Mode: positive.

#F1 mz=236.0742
	56.9150[729]
	72.0807[3530] [C4H10N+]
	141.0002[3206] [C6H5O2S+]
	148.0857[1132]
	166.0115[724]
	207.1130[710]
	219.0481[10000] [C12H11O2S+]
	219.1594[3689]
What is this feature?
Best ion formula, uncertain: C12H14NO2S+. Estimated probability 0.69. It comes off at 9.4 min. CE 30.

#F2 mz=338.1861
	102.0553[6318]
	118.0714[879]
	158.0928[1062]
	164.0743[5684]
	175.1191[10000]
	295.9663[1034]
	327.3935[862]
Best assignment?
Ranked ion formulas (unconfirmed): C12H28N5O4S+ (76% of fragment height). If right, neutral C12H27N5O4S, [M+H]+. If C12H28N5O4S+: assigned ions: 175.1191 C6H15N4O2+, 164.0743 C6H14NO2S+, 158.0928 C6H12N3O2+, 102.0553 C4H8NO2+. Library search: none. It comes off at 9.4 min. CE 30.

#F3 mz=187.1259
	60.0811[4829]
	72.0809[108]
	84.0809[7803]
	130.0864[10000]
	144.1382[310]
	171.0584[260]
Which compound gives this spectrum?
Fragments with one fitting formula: 84.0809 C5H10N+, 60.0811 C3H10N+. Possible markers: 84.0809 (lysine or pipecolate immonium). No formula scored well. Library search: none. It comes off at 9.4 min. CE 30.

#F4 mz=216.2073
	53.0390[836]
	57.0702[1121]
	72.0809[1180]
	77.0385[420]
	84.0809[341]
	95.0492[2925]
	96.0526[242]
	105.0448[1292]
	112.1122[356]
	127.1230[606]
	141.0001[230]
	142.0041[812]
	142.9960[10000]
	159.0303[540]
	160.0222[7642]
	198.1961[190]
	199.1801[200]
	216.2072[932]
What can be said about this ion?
Best ion formula, uncertain: C11H26N3O+. Much of the strong signal is not assigned to this ion. The spectrum may be mixed. It comes off at 9.6 min. CE 30.

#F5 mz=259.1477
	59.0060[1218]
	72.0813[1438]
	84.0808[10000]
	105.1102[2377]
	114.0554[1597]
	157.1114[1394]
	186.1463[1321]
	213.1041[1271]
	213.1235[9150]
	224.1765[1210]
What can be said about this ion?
Best ion formula, uncertain: C12H23N2O2S+. This scan alone may not settle the call. It comes off at 9.8 min. CE 30.

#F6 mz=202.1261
	65.0057[828] [CH5OS+]
	72.0809[1179] [C4H10N+]
	81.0694[322] [C6H9+]
	82.0651[540] [C5H8N+ (*CCCCC#N)]
	84.0806[637] [C5H10N+ (*CCCCC#N)]
	93.0700[1588] [C7H9+]
	96.0803[588] [C6H10N+ (*CCCCCC#N)]
	112.1119[809] [C7H14N+ (*CCCCCCC#N)]
	113.1074[314]
	114.9562[1305]
	121.1010[597] [C9H13+]
	128.1069[1395] [C7H14NO+]
	129.1386[656]
	132.9671[1229]
	138.1279[3787] [C9H16N+ (*CCCCCCCCC#N)]
	178.9597[1560]
	184.1812[309]
	202.1261[10000] [C10H20NOS+ (precursor)]
What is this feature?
Likely 9-methanesulfinylnonanenitrile, C[S+]([O-])CCCCCCCCC#N (C10H19NOS, [M+H]+). Likely class: Sulfoxides. Estimated probability 0.72. It comes off at 9.8 min. CE 30.
Chance of each structure for C10H19NOS [M+H]+: 72% 9-methanesulfinylnonanenitrile, C[S+]([O-])CCCCCCCCC#N; 28% other

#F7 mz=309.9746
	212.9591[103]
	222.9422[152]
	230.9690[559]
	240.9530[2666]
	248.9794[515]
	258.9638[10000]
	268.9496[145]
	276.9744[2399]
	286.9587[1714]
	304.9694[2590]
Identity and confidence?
Reads as inorganic or metal-containing ion. Estimated probability 0.80. It comes off at 9.8 min. CE 30.

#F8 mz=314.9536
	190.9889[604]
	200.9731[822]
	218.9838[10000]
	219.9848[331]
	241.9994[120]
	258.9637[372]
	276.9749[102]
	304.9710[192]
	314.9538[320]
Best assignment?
Reads as inorganic or metal-containing ion. Estimated probability 0.80. It comes off at 9.9 min. CE 30.

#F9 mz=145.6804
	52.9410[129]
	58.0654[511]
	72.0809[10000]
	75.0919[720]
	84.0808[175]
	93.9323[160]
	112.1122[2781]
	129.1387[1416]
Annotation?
No formula scored well. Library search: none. The spectrum may be mixed. It comes off at 10.0 min. CE 30.

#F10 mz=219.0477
	53.0390[1335] [C4H5+]
	77.0386[424] [C6H5+ phenyl]
	95.0492[5615] [C6H7O+]
	105.0449[2456]
	141.0006[9849] [C6H5O2S+ (*S(=O)(=O)c1ccccc1)]
	190.9525[296]
	219.0477[10000] [C12H11O2S+ (precursor)]
Identity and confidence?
Likely Diphenylsulfone, O=S(=O)(c1ccccc1)c1ccccc1 (C12H10O2S, [M+H]+). Likely class: Benzene and substituted derivatives. Estimated probability 0.90. It comes off at 10.1 min. CE 30.
Chance of each structure for C12H10O2S [M+H]+: 90% Diphenylsulfone, O=S(=O)(c1ccccc1)c1ccccc1; 10% other

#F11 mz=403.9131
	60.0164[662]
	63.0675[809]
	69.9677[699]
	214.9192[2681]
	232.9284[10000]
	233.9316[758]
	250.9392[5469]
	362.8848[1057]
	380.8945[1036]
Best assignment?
Reads as inorganic or metal-containing ion. Estimated probability 0.80. It comes off at 10.2 min. CE 30.

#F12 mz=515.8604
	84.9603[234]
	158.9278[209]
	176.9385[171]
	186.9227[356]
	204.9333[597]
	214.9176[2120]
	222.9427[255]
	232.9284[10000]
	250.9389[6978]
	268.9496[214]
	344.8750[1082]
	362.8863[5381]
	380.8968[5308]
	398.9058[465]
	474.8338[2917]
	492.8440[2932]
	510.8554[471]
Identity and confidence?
Reads as inorganic or metal-containing ion. Estimated probability 0.80. It comes off at 10.2 min. CE 30.

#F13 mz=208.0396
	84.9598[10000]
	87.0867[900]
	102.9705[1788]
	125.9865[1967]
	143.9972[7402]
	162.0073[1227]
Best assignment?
Probably not a sample metabolite as such: calcium adduct ion, CaC7H10N3O2+. Estimated probability 0.80. It comes off at 10.2 min. CE 30.

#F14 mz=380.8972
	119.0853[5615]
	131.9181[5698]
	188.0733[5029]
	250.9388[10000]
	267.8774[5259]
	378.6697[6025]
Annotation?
Reads as inorganic or metal-containing ion. Estimated probability 0.65. It comes off at 10.2 min. CE 30.

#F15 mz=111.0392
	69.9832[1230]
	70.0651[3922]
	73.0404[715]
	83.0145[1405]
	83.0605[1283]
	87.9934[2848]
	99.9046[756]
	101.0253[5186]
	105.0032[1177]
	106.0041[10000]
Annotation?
No formula scored well. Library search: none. It comes off at 10.3 min. CE 30.

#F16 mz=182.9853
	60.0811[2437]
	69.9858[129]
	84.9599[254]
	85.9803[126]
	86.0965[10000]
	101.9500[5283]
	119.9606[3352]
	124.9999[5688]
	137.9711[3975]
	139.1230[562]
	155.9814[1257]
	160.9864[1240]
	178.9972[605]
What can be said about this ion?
Reads as inorganic or metal-containing ion. Estimated probability 0.80. It comes off at 10.5 min. CE 30.

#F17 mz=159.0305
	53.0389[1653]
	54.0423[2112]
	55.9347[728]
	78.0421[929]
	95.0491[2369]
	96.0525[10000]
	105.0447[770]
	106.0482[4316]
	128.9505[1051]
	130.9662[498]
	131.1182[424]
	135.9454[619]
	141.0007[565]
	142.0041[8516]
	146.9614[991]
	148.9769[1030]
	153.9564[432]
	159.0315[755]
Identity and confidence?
Precursor loses NH3 to 142.0041. Fragments with one fitting formula: 95.0491 C6H7O+, 53.0389 C4H5+. No formula scored well. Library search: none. It comes off at 11.0 min. CE 30.

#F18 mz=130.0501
	62.9332[661]
	74.0967[856]
	84.0445[10000] [C4H6NO+]
	84.9597[1570]
	88.9523[1417]
	113.1156[5142]
	130.0499[1293] [C5H8NO3+ (precursor)]
Best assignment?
Likely formula C5H7NO3 ([M+H]+, ion C5H8NO3+). Likely class: Carboxylic acids and derivatives. Estimated probability 0.74. The spectrum may be mixed. It comes off at 11.0 min. CE 30.
Chance of each structure: 47% Pyroglutamic acid, O=C1CCC(C(=O)O)N1 as [M+H]+; 10% glutamic acid, NC(CCC(=O)O)C(=O)O as [M+H-H2O]+; 6% 4-hydroxy-2,3-dihydro-1H-pyrrole-2-carboxylic acid, O=C(O)C1CC(O)=CN1 as [M+H]+; 37% other

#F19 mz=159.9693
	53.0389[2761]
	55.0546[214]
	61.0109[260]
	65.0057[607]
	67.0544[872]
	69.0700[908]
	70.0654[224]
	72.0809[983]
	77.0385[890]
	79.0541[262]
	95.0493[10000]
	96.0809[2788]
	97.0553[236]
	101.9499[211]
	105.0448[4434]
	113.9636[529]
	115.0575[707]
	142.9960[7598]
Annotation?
No formula scored well. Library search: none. The spectrum may be mixed. It comes off at 11.2 min. CE 30.

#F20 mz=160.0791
	53.0390[2874] [C4H5+]
	61.0108[403] [C2H5S+]
	65.0058[574] [CH5OS+]
	67.0544[872] [C5H7+]
	69.0700[1071] [C5H9+]
	70.0654[187]
	72.0808[631] [C4H10N+]
	77.0385[1106] [C6H5+]
	79.0542[521] [C6H7+]
	95.0492[10000] [C6H7O+]
	96.0808[3313] [C6H10N+]
	97.0558[219]
	105.0450[4194]
	113.9636[822]
	115.0583[470] [C6H11S+]
	131.9743[286]
	142.9960[7246]
	160.0788[2598] [C7H14NOS+ (precursor)]
Best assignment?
[M+H]+ of C7H13NOS; best candidate, uncertain: 6-methylsulfinylhexanenitrile, C[S+]([O-])CCCCCC#N. Estimated probability 0.51. The spectrum may be mixed. It comes off at 11.5 min. CE 30.
Chance of each structure for C7H13NOS [M+H]+: 51% 6-methylsulfinylhexanenitrile, C[S+]([O-])CCCCCC#N; 7% 6-(methylthio)hexanenitrile oxide, CSCCCCCC#[N+][O-]; 42% other

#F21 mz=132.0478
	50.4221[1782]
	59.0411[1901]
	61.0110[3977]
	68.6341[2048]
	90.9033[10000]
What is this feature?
Best ion formula, uncertain: C5H10NOS+. Much of the strong signal is not assigned to this ion. It comes off at 12.0 min. CE 30.

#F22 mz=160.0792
	53.0389[2820] [C4H5+]
	55.0182[164]
	65.0059[566] [CH5OS+]
	67.0544[735] [C5H7+]
	69.0701[852] [C5H9+]
	72.0809[567] [C4H10N+]
	77.0386[1018] [C6H5+]
	79.0541[208]
	81.0338[173]
	95.0492[10000] [C6H7O+]
	96.0808[2888] [C6H10N+]
	97.0561[247]
	101.9500[292]
	105.0449[4702]
	113.9638[229]
	115.0576[446] [C6H11S+]
	142.9960[6895]
	160.0788[2134] [C7H14NOS+ (precursor)]
Annotation?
[M+H]+ of C7H13NOS; best candidate, uncertain: 6-methylsulfinylhexanenitrile, C[S+]([O-])CCCCCC#N. Estimated probability 0.51. The spectrum may be mixed. It comes off at 12.2 min. CE 30.
Chance of each structure for C7H13NOS [M+H]+: 51% 6-methylsulfinylhexanenitrile, C[S+]([O-])CCCCCC#N; 7% 6-(methylthio)hexanenitrile oxide, CSCCCCCC#[N+][O-]; 42% other

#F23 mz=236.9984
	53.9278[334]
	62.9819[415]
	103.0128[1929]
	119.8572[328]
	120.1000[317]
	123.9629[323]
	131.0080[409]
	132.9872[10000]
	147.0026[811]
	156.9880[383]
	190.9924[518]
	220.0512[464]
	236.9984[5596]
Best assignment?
Reads as inorganic or metal-containing ion. This scan alone may not settle the call. Estimated probability 0.78. It comes off at 12.4 min. CE 30.

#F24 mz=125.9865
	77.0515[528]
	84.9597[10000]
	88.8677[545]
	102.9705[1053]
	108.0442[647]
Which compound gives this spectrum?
Reads as inorganic or metal-containing ion. Estimated probability 0.65. It comes off at 12.7 min. CE 30.

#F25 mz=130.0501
	57.0702[945]
	74.0964[2122]
	84.0446[10000] [C4H6NO+]
	85.0278[395]
	118.9030[501]
	130.0498[2357] [C5H8NO3+ (precursor)]
Identity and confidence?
The ion is C5H8NO3+. Estimated probability 1.00. The spectrum may be mixed. It comes off at 13.0 min. CE 30.
Chance of each structure for C5H9NO4 [M+H-H2O]+: 30% glutamic acid, NC(CCC(=O)O)C(=O)O; 70% other

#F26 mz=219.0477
	53.0389[1024] [C4H5+]
	74.9695[233]
	77.0390[329] [C6H5+ phenyl]
	95.0493[3716] [C6H7O+]
	105.0447[1532]
	141.0008[7017] [C6H5O2S+ (*S(=O)(=O)c1ccccc1)]
	180.2125[287]
	219.0479[10000] [C12H11O2S+ (precursor)]
Best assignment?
Likely Diphenylsulfone, O=S(=O)(c1ccccc1)c1ccccc1 (C12H10O2S, [M+H]+). Likely class: Benzene and substituted derivatives. Estimated probability 0.90. It comes off at 14.9 min. CE 30.
Chance of each structure for C12H10O2S [M+H]+: 90% Diphenylsulfone, O=S(=O)(c1ccccc1)c1ccccc1; 10% other

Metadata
Organism or sample type: Arabidopsis thaliana
MS platform: Thermo Q Exactive HF hybrid Orbitrap
This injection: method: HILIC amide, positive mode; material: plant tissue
Dataset: Arabidopsis Nit1 knockout metabolomics
